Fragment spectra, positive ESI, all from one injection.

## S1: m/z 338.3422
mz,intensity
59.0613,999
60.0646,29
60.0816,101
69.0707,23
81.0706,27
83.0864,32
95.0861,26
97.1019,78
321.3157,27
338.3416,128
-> Ion formula probably C22H44NO+. This spectrum alone may not be enough to confirm it. Some main peaks are unassigned, so the spectrum may be mixed. It comes off at 15.8 min.

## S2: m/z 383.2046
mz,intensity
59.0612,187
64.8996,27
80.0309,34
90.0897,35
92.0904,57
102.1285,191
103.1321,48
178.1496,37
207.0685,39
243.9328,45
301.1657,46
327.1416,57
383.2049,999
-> Ion formula probably C18H32NaO7+. A better scan would help confirm this. It comes off at 15.7 min.

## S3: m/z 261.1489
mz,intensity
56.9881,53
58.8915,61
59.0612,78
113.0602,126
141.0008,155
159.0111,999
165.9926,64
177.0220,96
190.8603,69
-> Small ions: 113.0602 C6H9O2+, 59.0612 C2H7N2+. No confident formula. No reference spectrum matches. It comes off at 15.8 min.

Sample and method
Species: Homo sapiens
Preparation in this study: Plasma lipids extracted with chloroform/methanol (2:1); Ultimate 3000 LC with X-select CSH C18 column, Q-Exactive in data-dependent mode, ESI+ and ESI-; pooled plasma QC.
Material: plasma
Extract: chloroform/methanol (2:1)
Method: positive mode (ESI+)
Dataset: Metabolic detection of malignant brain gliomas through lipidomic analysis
